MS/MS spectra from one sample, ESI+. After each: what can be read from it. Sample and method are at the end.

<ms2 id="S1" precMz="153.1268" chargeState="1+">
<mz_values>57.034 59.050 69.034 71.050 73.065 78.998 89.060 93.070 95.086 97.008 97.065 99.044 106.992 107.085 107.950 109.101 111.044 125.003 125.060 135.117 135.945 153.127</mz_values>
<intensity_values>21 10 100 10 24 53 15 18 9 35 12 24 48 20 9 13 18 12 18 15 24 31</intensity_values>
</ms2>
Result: Likely formula C10H16O ([M+H]+, ion C10H17O+). RT 6.5 min.

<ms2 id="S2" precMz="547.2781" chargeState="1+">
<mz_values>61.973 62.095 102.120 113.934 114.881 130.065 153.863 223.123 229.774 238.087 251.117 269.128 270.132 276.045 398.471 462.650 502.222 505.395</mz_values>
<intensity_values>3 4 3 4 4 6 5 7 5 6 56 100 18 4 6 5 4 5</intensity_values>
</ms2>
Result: By mass alone: 130.065 C9H8N+. Formula candidates: C32H39N2O6+ (62% of fragment height). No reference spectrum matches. RT 6.6 min.

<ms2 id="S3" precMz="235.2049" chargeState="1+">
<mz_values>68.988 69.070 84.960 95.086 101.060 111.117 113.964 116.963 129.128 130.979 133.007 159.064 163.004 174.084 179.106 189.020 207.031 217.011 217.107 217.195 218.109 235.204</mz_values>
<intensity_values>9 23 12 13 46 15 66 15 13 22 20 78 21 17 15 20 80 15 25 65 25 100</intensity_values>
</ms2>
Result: Neutral losses: H2O to 217.195. By mass alone: 111.117 C8H15+, 95.086 C7H11+, 69.070 C5H9+. Formula: undetermined. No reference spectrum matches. RT 6.5 min.

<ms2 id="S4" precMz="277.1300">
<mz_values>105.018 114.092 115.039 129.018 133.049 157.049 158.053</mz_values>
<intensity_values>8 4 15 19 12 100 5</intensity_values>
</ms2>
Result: By mass alone: 115.039 C5H7O3+, 105.018 C3H5O4+. Formula: undetermined. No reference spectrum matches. RT 6.7 min.

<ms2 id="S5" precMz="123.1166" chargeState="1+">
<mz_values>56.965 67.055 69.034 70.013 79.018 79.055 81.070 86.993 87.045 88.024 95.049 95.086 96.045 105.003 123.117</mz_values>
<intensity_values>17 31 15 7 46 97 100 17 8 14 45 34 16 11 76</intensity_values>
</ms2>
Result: The ion is C9H15+. A better scan would help confirm this. Confidence 0.98. RT 6.7 min.
Assigned peaks: m/z 67.055 C5H7+ (C4H8 lost) | m/z 79.055 C6H7+ (C3H8 lost) | m/z 81.070 C6H9+ (C3H6 lost) | m/z 95.086 C7H11+ (C2H4 lost) | m/z 123.117 C9H15+ precursor

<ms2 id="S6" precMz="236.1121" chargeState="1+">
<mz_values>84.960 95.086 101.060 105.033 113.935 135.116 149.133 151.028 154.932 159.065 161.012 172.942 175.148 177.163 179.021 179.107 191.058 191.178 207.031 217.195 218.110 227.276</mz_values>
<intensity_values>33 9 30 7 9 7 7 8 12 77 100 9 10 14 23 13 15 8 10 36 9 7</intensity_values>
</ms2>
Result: The ion is C9H18NO6+. Some main peaks are unassigned, so the spectrum may be mixed. RT 6.5 min.

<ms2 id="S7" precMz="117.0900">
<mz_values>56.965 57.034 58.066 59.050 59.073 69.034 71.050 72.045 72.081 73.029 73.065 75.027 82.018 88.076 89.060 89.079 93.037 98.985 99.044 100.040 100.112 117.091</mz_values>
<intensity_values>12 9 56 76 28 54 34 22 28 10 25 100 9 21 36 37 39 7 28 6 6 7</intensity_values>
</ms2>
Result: Tentative composition C6H13O2+. Some main peaks are unassigned, so the spectrum may be mixed. RT 6.6 min.

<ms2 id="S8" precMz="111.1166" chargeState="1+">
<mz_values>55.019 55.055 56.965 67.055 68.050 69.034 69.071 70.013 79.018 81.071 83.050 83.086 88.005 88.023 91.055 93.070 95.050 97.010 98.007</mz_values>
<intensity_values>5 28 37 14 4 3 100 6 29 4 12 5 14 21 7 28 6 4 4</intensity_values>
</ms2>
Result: The ion is C8H15+. A better scan would help confirm this. Confidence 0.98. RT 6.7 min.
Assigned peaks: m/z 55.055 C4H7+ (C4H8 lost) | m/z 67.055 C5H7+ (C3H8 lost) | m/z 69.071 C5H9+ (C3H6 lost) | m/z 83.086 C6H11+ (C2H4 lost)

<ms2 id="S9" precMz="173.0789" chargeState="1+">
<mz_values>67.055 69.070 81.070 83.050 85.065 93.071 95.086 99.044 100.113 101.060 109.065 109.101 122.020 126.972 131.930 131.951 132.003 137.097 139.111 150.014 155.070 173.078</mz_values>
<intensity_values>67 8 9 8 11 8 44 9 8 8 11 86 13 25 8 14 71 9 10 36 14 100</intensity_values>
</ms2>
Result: Tentative composition C6H14NaO4+. The call may need more than this one scan. Some main peaks are unassigned, so the spectrum may be mixed. RT 6.7 min.

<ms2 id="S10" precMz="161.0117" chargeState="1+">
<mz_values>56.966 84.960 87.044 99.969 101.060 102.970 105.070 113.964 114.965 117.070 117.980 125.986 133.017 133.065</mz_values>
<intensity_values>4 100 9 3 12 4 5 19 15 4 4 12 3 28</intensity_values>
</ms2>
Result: Likely inorganic or metal-containing ion. Confidence 0.80. RT 6.6 min.

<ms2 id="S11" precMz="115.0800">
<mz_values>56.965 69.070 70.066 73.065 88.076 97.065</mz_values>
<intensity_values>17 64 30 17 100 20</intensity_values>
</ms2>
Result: Formula: undetermined. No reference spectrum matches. RT 6.6 min.

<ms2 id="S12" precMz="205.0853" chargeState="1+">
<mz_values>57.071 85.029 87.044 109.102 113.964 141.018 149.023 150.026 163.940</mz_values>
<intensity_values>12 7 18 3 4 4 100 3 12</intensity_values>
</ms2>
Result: [M+H-H2O]+ of C12H14O4; best candidate, uncertain: Monobutyl phthalate, CCCCOC(=O)c1ccccc1C(=O)O. Confidence 0.65. RT 6.7 min.
Ranked candidates for C12H14O4 [M+H-H2O]+: Monobutyl phthalate, CCCCOC(=O)c1ccccc1C(=O)O, p=65% | other, p=35%
Assigned peaks: m/z 57.071 C4H9+ (C8H4O3 lost) | m/z 85.029 C4H5O2+ (C8H8O lost) | m/z 87.044 C4H7O2+ (C8H6O lost) | m/z 149.023 C8H5O3+ (C4H8 lost)

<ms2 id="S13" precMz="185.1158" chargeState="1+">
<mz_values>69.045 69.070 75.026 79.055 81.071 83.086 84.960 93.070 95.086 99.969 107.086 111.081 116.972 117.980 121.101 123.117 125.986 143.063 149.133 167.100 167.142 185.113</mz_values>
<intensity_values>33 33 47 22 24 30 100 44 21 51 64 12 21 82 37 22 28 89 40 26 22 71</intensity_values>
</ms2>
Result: Neutral losses: CH2O2 + H2O to 121.101. By mass alone: 123.117 C9H15+, 121.101 C9H13+, 111.081 C7H11O+, 107.086 C8H11+, 95.086 C7H11+, 83.086 C6H11+, 79.055 C6H7+. Formula: undetermined. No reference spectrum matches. RT 6.7 min.

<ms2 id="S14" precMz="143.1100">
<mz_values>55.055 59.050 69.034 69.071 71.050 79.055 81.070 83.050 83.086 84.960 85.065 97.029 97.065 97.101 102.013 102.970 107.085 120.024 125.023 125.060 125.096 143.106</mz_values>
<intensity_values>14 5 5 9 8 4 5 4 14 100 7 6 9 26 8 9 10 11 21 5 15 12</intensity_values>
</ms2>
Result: Formula: undetermined. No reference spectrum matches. RT 6.6 min.

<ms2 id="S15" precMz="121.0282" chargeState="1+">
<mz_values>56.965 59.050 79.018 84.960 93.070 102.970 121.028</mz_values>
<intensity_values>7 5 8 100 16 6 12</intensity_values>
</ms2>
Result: The ion is C7H5O2+. Possibly formed in the source. Some main peaks are unassigned, so the spectrum may be mixed. RT 6.6 min.

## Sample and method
Organisms in the study include: Bacteria, Fungi
Mass spectrometer: Q Exactive Plus
Material: building material coupon swab
Setting: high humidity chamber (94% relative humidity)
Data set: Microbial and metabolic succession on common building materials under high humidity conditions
